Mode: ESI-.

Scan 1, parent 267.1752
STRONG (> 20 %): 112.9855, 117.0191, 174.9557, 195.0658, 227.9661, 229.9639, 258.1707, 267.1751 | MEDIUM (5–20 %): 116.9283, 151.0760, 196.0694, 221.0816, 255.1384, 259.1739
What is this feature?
Composition C19H23O-; not identified further. This ion alone may not settle the call. Much of the strong signal is not assigned to this ion.

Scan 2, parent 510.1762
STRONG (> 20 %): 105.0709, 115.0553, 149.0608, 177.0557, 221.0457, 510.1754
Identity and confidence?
Tentative formulas, best first: C27H28NO9- 0.70. Top candidate: [M-H]- of C27H29NO9. If C27H28NO9-: main product ions: 221.0457 C11H9O5-, 177.0557 C10H9O3-, 149.0608 C9H9O2-, 115.0553 C9H7-, 105.0709 C8H9-.

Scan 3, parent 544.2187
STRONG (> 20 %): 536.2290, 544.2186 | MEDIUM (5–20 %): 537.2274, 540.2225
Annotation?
Tentative composition C28H34NO10-. This ion alone may not settle the call.

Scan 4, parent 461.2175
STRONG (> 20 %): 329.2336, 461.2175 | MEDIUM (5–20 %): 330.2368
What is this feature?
Tentative composition C25H33O8-. This scan alone may not settle the call.

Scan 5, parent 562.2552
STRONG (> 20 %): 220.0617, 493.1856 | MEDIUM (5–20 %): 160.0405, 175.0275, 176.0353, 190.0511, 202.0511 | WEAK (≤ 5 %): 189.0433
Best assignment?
Tentative formulas, best first: C31H36N3O7- 0.34.

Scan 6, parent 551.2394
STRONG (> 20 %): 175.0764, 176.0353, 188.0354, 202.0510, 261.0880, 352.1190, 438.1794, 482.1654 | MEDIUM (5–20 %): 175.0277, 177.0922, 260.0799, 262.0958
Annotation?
Ion C30H35N2O8-, likely [M-H]- of C30H36N2O8; structure open. Confidence 0.82.
Fragment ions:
- 438.1794: C24H26N2O6-•
- 352.1190: C20H18NO5-
- 262.0958: C13H14N2O4-•
- 261.0880: C13H13N2O4-
- 260.0799: C13H12N2O4-•
- 202.0510: C11H8NO3-
- 188.0354: C10H6NO3-
- 177.0922: C11H13O2-
- 176.0353: C9H6NO3-
- 175.0764: C11H11O2-
- 175.0277: C9H5NO3-•

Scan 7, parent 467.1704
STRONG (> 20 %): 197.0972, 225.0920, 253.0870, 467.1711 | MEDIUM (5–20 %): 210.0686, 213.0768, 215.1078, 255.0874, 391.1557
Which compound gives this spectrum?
Tentative formulas, best first: C26H27O8- 0.75. Top candidate: [M-H]- of C26H28O8. If C26H27O8-: assigned ions: 391.1557 C24H23O5-, 255.0874 C12H15O6-, 253.0870 C16H13O3-, 225.0920 C15H13O2-, 215.1078 C14H15O2-, 213.0768 C10H13O5-, 197.0972 C14H13O-.

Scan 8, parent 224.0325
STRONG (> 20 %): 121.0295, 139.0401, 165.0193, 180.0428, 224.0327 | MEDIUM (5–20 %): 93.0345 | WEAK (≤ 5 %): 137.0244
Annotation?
Neutral losses: CO2 to 180.0428. Low-mass fragments fit 93.0345 C6H5O-. Tentative formulas, best first: C6H11NO6P- 0.13.

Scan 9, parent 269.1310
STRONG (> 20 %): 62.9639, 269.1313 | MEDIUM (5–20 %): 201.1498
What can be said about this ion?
Tentative composition C14H22O3P-. Confidence 0.54.

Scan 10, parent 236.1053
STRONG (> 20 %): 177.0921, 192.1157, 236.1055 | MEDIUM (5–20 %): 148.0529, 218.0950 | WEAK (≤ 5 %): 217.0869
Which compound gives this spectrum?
Neutral losses: H2O to 218.0950, CO2 to 192.1157.

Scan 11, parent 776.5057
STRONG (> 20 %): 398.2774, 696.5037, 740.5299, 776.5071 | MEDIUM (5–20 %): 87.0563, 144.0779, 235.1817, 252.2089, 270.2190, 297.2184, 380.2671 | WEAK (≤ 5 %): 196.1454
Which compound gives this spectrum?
Tentative composition C37H71ClN7O8-. Confidence 0.68.
Fragment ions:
- 776.5071: precursor
- 740.5299: C37H70N7O8- (HCl lost)
- 398.2774: C19H36N5O4-
- 380.2671: C19H34N5O3-
- 270.2190: C14H28N3O2-
- 252.2089: C14H26N3O-
- 235.1817: C14H23N2O-
- 196.1454: C10H18N3O-
- 144.0779: C5H10N3O2-
- 87.0563: C3H7N2O-
Possible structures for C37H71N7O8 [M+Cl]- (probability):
- Aspercryptin A2, CCCCCCCCCCC(CO)NC(=O)C(CC(N)=O)NC(=O)C(CCCCCC)NC(=O)C(NC(=O)C(NC(=O)C(C)N)C(C)O)C(C)CC (45%)
- other (55%)

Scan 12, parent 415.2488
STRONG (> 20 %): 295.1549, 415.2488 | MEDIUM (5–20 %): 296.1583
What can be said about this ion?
Ion C25H35O5-, likely [M-H]- of C25H36O5; structure open. Class: Prenol lipids. This scan alone may not settle the call. Confidence 0.92.
Fragment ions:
- 415.2488: precursor
- 295.1549: C16H23O5-
Possible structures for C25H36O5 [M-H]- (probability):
- CC(=CCC1(C)C(=O)C(C)=C(O)C(C(=O)O)=C1C)CCC=C(C)CCC1OC1(C)C (19%)
- COC(=O)C1=C(C)C(C)(CC=C(C)CCC=C(C)CCC2OC2(C)C)C(=O)C=C1O (4%)
- CC1=C2OC3(CC2(C)C(C)=C(C(=O)O)C1=O)C(C)CCC1C(C)(C)C(O)CCC13C (3%)
- other (74%)

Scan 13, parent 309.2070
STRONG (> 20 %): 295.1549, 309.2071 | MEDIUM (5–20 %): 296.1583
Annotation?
Composition C18H29O4-; not identified further. This scan alone may not settle the call. Much of the strong signal is not assigned to this ion.

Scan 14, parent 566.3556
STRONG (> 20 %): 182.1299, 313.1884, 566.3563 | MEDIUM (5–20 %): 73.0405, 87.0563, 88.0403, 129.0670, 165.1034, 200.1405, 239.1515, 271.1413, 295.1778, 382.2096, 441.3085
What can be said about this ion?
Ion C28H48N5O7-, likely [M-H]- of C28H49N5O7; structure open. Class: Peptidomimetics. Confidence 0.81.
Fragment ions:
- 566.3563: precursor
- 441.3085: C22H41N4O5-
- 382.2096: C17H28N5O5-
- 313.1884: C14H25N4O4-
- 295.1778: C14H23N4O3-
- 271.1413: C11H19N4O4-
- 239.1515: C11H19N4O2-
- 200.1405: C9H18N3O2-
- 182.1299: C9H16N3O-
- 165.1034: C9H13N2O-
- 129.0670: C5H9N2O2-
- 88.0403: C3H6NO2-
- 87.0563: C3H7N2O-
- 73.0405: C2H5N2O-
Possible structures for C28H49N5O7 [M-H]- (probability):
- Isariin C, CCCCCCC1CC(=O)NCC(=O)NC(C(C)C)C(=O)NC(CC(C)C)C(=O)NC(C)C(=O)NC(C)C(=O)O1 (8%)
- CCCCCCCC1OC(=O)C(C)NC(=O)C(C)NC(=O)C(CC(C)C)NC(=O)C(C(C)C)NC(=O)CNC1=O (in silico) (3%)
- other (89%)

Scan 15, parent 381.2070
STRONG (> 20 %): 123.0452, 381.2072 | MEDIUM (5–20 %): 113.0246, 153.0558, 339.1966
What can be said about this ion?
Tentative composition C24H29O4-. Confidence 0.77.
Fragment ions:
- 381.2072: precursor
- 339.1966: C22H27O3- (C2H2O lost)
- 153.0558: C8H9O3-
- 123.0452: C7H7O2-
- 113.0246: C5H5O3-
Possible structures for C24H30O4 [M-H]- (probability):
- C#CC1(OC(C)=O)CCC2C3CC=C4C=C(OC(C)=O)CCC4C3CCC21C (5%)
- CC(=O)Oc1ccc2c(c1)CCC1C2CCC2(C)C3(OC(C)=O)CCC12CC3 (4%)
- CC1=CCC2C(C)(C)C(O)CCC2(C)C1COc1ccc2ccc(=O)oc2c1 (4%)
- other (87%)

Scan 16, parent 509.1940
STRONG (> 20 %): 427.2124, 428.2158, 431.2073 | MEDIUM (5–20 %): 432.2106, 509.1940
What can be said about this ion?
Tentative composition C26H34ClO8-. This ion alone may not settle the call. Confidence 0.74.
Fragment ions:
- 509.1940: precursor
- 431.2073: C24H31O7- (C2H3ClO lost)
- 427.2124: C25H31O6- (CH3ClO2 lost)

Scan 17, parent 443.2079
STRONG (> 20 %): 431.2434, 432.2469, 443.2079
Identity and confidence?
Tentative composition C25H31O7-. This ion alone may not settle the call. Much of the strong signal is not assigned to this ion.

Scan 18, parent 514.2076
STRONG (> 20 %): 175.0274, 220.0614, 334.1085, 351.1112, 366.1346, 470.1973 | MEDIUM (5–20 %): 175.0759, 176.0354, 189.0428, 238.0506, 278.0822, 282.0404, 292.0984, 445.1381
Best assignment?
Tentative formulas, best first: C27H32NO9- 0.77. Top candidate: [M-H]- of C27H33NO9. If C27H32NO9-: fragments: 366.1346 C21H20NO5-, 334.1085 C20H16NO4-, 292.0984 C18H14NO3-, 282.0404 C15H8NO5-, 278.0822 C17H12NO3-, 238.0506 C14H8NO3-, 220.0614 C11H10NO4-, 176.0354 C9H6NO3-, 175.0759 C11H11O2-.

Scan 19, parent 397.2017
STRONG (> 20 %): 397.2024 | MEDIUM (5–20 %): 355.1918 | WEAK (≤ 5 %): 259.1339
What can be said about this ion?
Ion C24H29O5-, likely [M-H]- of C24H30O5; structure open. This scan alone may not settle the call. Confidence 0.92.
Fragment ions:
- 397.2024: precursor
- 355.1918: C22H27O4- (C2H2O lost)
- 259.1339: C16H19O3-

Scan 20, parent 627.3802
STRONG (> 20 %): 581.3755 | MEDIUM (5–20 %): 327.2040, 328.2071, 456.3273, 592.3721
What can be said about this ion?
Composition C30H52N5O9-; not identified further. What was isolated is the M+1 isotope of that ion.

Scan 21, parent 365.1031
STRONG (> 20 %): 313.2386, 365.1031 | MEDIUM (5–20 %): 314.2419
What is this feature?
Composition C21H17O6-; not identified further. This scan alone may not settle the call. Much of the strong signal is not assigned to this ion.

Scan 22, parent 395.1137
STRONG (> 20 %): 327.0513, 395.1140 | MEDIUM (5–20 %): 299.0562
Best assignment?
Ion C22H19O7-, likely [M-H]- of C22H20O7; structure open. This scan alone may not settle the call. Confidence 0.71.
Fragment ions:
- 395.1140: precursor
- 327.0513: C17H11O7- (C5H8 lost)
- 299.0562: C16H11O6- (C6H8O lost)

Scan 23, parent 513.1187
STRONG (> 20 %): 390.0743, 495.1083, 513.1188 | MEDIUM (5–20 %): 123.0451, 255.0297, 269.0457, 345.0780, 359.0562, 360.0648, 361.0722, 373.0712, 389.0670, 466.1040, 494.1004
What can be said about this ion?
Ion C29H21O9-, likely [M-H]- of C29H22O9; structure open. Confidence 0.80.
Fragment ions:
- 513.1188: precursor
- 495.1083: C29H19O8- (H2O lost)
- 494.1004: C29H18O8-•
- 390.0743: C22H14O7-•
- 389.0670: C22H13O7-
- 373.0712: C22H13O6-
- 361.0722: C21H13O6-
- 360.0648: C21H12O6-•
- 359.0562: C21H11O6-
- 269.0457: C15H9O5-
- 123.0451: C7H7O2-

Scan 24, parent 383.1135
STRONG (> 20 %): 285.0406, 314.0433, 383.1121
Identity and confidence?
Ion C21H19O7-, likely [M-H]- of C21H20O7; structure open. Confidence 0.95.
Fragment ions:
- 383.1121: precursor
- 314.0433: C16H10O7-•
- 285.0406: C15H9O6- (C6H10O lost)

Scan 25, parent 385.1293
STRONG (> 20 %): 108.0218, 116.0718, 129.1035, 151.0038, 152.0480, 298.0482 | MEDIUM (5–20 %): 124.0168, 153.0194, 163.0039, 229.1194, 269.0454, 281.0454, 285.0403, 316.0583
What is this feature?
Ion C21H21O7-, likely [M-H]- of C21H22O7; structure open. Confidence 0.98.
Fragment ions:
- 316.0583: C16H12O7-•
- 298.0482: C16H10O6-•
- 285.0403: C15H9O6-
- 281.0454: C16H9O5-
- 269.0454: C15H9O5-
- 153.0194: C7H5O4-
- 152.0480: C8H8O3-•
- 124.0168: C6H4O3-•
- 108.0218: C6H4O2-•

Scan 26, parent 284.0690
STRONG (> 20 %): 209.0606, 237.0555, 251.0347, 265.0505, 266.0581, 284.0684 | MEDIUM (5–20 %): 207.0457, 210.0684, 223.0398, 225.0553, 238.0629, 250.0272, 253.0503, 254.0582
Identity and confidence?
Neutral losses: H2O to 266.0581, CH2O to 254.0582, CH2O2 to 238.0629. Tentative formulas, best first: C12H15NO5P- 0.87. If C12H15NO5P-: fragment formulas: 266.0581 C12H13NO4P-, 254.0582 C11H13NO4P-, 250.0272 C11H9NO4P-, 238.0629 C11H13NO3P-.

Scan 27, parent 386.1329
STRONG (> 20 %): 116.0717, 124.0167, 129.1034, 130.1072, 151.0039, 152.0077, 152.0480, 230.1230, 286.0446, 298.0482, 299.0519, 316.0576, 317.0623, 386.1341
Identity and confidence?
Composition C21H21O7-; not identified further. What was isolated is the M+1 isotope of that ion.

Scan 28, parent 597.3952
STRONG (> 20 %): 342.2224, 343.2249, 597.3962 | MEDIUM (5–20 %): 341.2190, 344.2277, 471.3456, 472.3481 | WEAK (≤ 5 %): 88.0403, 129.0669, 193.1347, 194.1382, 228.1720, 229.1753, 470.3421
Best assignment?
Low-mass fragments fit 129.0669 C5H9N2O2-, 88.0403 C3H6NO2-.

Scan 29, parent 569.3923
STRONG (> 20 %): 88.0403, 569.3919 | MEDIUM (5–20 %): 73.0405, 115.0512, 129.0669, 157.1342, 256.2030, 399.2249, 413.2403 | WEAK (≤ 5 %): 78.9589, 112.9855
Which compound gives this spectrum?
Tentative composition C29H53N4O7-. Confidence 0.68.
Fragment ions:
- 569.3919: precursor
- 413.2403: C19H33N4O6-
- 399.2249: C18H31N4O6-
- 256.2030: C13H26N3O2-
- 157.1342: C8H17N2O-
- 129.0669: C5H9N2O2-
- 115.0512: C4H7N2O2-
- 88.0403: C3H6NO2-
- 73.0405: C2H5N2O-
